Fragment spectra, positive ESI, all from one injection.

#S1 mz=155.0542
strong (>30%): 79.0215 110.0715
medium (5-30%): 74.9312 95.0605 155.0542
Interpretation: Ion formula C3H8N4NaO2+; adduct and structure open. Much of the strong signal is not assigned to this ion. Eluted at 0.7 min.

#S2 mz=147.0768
strong (>30%): 84.0446 [C4H6NO+ (CH5NO2 lost)] 84.0810 130.0503 [C5H8NO3+ (NH3 lost)] 130.0867
medium (5-30%): 88.9527 102.0552 [C4H8NO2+ (CH3NO lost)] 147.0768 [C5H11N2O3+ precursor]
weak (<5%): 85.0843 101.0712 [C4H9N2O+ (CH2O2 lost)] 131.0538
Interpretation: [M+H]+ of C5H10N2O3, probably Glutamine, NC(=O)CCC(N)C(=O)O. Class: Carboxylic acids and derivatives. (p = 0.89). Eluted at 0.8 min.
Candidates for C5H10N2O3 [M+H]+, with the chance of each: Glutamine, NC(=O)CCC(N)C(=O)O 0.89; other 0.11

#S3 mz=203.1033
strong (>30%): 86.0966 [C5H12N+]
medium (5-30%): 56.0500 [C3H6N+] 85.0286 [C4H5O2+] 102.0551 [C4H8NO2+] 116.0709 [C5H10NO2+ (C3H5NO2 lost)] 203.1032 [C8H15N2O4+ precursor]
weak (<5%): 58.0656 [C3H8N+] 87.0999
Interpretation: Tentative composition C8H15N2O4+. Class: Carboxylic acids and derivatives. (p = 0.78). Eluted at 1.0 min.

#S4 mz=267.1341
strong (>30%): 267.1340 [C13H19N2O4+ precursor]
medium (5-30%): 84.0809 [C5H10N+] 96.0444 [C5H6NO+] 126.0916 [C7H12NO+] 130.0866 [C6H12NO2+] 136.0622
weak (<5%): 51.0662 74.0904 91.8892 91.8919 101.9535 133.9911 172.0522 [C11H8O2+•] 172.0976 [C8H14NO3+ (C5H5NO lost)] 225.1236 [C11H17N2O3+ (C2H2O lost)]
Interpretation: Tentative composition C13H19N2O4+. This scan alone may not settle the call. (p = 0.76). Eluted at 1.0 min.

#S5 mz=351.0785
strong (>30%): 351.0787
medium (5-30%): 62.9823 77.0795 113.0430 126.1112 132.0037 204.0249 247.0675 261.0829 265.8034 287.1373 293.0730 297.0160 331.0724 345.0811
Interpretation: Losses from the precursor: HF to 331.0724. Formula candidates: C10H15N4O10+ 0.14. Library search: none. Eluted at 1.0 min.

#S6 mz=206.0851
strong (>30%): 110.0273 [C2H8NO2S+ (C6H8O lost)]
medium (5-30%): 84.9599 92.0165 [C2H6NOS+] 97.0650 [C6H9O+] 143.9971 184.9700
weak (<5%): 80.9481 102.9705 179.0233
Interpretation: Likely formula C8H15NO3S ([M+H]+, ion C8H16NO3S+). (p = 0.80). Eluted at 1.1 min.

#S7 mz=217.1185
strong (>30%): 70.0655 [C4H8N+] 80.9481 85.0285 [C4H5O2+] 112.0760 [C6H10NO+]
medium (5-30%): 82.9453 90.9770 99.0443 [C5H7O2+] 102.0553 [C4H8NO2+] 115.0870 [C5H11N2O+] 157.0978 [C7H13N2O2+ (C2H4O2 lost)] 159.0654 [C7H11O4+ (C2H6N2 lost)] 169.8781 172.9531 175.1087 [C7H15N2O3+ (C2H2O lost)] 176.9730 189.0879 [C7H13N2O4+ (C2H4 lost)] 190.9536 194.9839
Interpretation: Tentatively 2,5-Bis(acetylamino)pentanoic acid, CC(=O)NCCCC(NC(C)=O)C(=O)O (C9H16N2O4, [M+H]+). Class: Carboxylic acids and derivatives. (p = 0.53). Eluted at 1.1 min.
Candidates for C9H16N2O4 [M+H]+, with the chance of each: 2,5-Bis(acetylamino)pentanoic acid, CC(=O)NCCCC(NC(C)=O)C(=O)O 0.53; other 0.47

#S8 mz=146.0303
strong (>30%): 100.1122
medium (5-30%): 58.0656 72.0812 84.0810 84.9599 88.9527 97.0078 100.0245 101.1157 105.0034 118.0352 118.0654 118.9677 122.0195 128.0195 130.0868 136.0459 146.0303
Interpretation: Losses from the precursor: H2O to 128.0195. No confident formula. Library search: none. Eluted at 1.5 min.

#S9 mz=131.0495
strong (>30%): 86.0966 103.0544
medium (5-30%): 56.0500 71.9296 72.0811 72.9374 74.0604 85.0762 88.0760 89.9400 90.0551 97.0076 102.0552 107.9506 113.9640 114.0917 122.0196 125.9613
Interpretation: Losses from the precursor: CO to 103.0544. Fragments with one fitting formula: 103.0544 C8H7+, 85.0762 C4H9N2+, 56.0500 C3H6N+. No confident formula. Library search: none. Eluted at 1.5 min.

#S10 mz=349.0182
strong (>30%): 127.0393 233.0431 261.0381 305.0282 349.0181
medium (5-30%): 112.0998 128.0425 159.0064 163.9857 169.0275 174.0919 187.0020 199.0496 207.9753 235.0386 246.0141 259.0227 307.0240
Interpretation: Losses from the precursor: CO2 to 305.0282. Fragments with one fitting formula: 127.0393 C6H7O3+. No confident formula. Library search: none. Eluted at 1.6 min.

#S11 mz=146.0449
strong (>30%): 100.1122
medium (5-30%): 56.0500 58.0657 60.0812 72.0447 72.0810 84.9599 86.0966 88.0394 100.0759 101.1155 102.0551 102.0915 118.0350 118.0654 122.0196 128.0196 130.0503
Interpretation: Losses from the precursor: C2H2O3 to 72.0447. Fragments with one fitting formula: 130.0503 C5H8NO3+, 102.0551 C4H8NO2+, 88.0394 C3H6NO2+, 72.0447 C3H6NO+, 58.0657 C3H8N+, 56.0500 C3H6N+. No confident formula. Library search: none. Eluted at 2.4 min.

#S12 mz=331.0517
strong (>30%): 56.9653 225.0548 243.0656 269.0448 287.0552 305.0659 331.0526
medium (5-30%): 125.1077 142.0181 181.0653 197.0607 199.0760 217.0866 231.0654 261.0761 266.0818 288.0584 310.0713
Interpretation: Likely calcium adduct ion: CaC15H15O6+. (p = 0.77). Eluted at 2.9 min.

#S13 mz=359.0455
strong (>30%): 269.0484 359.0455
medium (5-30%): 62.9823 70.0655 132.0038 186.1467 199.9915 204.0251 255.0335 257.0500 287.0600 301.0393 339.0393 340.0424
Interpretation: Losses from the precursor: HF to 339.0393. Fragments with one fitting formula: 70.0655 C4H8N+. No confident formula. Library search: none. Eluted at 3.0 min.

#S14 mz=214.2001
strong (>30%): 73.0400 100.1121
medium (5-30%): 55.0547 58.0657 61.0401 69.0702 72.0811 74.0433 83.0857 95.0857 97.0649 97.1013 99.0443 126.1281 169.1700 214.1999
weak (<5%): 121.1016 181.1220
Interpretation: No confident formula. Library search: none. Eluted at 4.5 min.

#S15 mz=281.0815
strong (>30%): 88.0216 [C3H6NS+] 116.0531 [C5H10NS+]
medium (5-30%): 57.0704 [C4H9+] 60.0448 [C2H6NO+] 69.0703 [C5H9+] 82.9451 83.0857 [C6H11+] 90.9767 97.1013 [C7H13+] 123.0805 [C8H11O+] 133.0654 [C9H9O+] 148.0253 [C5H10NS2+] 224.0942 225.1028 238.1107 239.1179 240.2691 263.0554
Interpretation: Likely formula C10H20N2OS3 ([M+H]+, ion C10H21N2OS3+). (p = 0.86). Eluted at 6.0 min.
Candidates for C10H20N2OS3 [M+H]+, with the chance of each: S-(diethylcarbamothioylsulfanyl) N,N-diethylcarbamothioate, CCN(CC)C(=O)SSC(=S)N(CC)CC 0.31; CCN(CC)C(=S)SC(=S)N(CC)CCO (in silico) 0.03; other 0.66

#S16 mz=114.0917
strong (>30%): 72.0811 [C4H10N+ (C2H2O lost)] 114.0917 [C6H12NO+ precursor]
medium (5-30%): 55.0548 [C4H7+ (C2H5NO lost)] 58.0656 [C3H8N+ (C3H4O lost)] 70.0655 [C4H8N+ (C2H4O lost)] 71.0295 74.0968 80.0347 96.0809 [C6H10N+ (H2O lost)] 98.0966
weak (<5%): 69.0451 86.0602 [C4H8NO+ (C2H4 lost)]
Interpretation: Likely formula C6H11NO ([M+H]+, ion C6H12NO+). (p = 0.87). Eluted at 6.6 min.
Candidates for C6H11NO [M+H]+, with the chance of each: 3-iminohexan-2-one, CCCC(=N)C(C)=O 0.08; 2-Acetylpyrrolidine, CC(=O)C1CCCN1 0.05; 5-iminohexan-2-one, CC(=N)CCC(C)=O 0.03; other 0.84

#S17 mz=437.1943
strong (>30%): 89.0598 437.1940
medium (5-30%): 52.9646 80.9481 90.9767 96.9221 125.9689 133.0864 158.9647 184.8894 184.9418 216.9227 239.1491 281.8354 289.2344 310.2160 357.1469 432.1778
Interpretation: Tentative composition C24H30NaO6+. This scan alone may not settle the call. Eluted at 7.1 min.

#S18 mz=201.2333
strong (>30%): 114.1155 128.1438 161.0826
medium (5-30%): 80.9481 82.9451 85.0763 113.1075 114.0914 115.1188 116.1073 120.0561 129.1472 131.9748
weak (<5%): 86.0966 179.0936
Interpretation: Likely formula C12H28N2 ([M+H]+, ion C12H29N2+). Eluted at 7.5 min.

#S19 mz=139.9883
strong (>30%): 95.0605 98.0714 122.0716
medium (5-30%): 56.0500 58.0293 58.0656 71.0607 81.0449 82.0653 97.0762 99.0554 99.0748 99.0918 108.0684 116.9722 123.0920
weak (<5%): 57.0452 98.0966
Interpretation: No confident formula. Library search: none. Eluted at 8.4 min.

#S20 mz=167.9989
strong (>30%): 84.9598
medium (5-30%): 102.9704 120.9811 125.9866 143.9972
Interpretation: Likely inorganic or metal-containing ion. (p = 0.80). Eluted at 9.8 min.

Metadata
Organism: Rattus norvegicus
Acquired on: Q Exactive
Run details: sex: female
Study: Nicotine Feeding Response Metabolomics
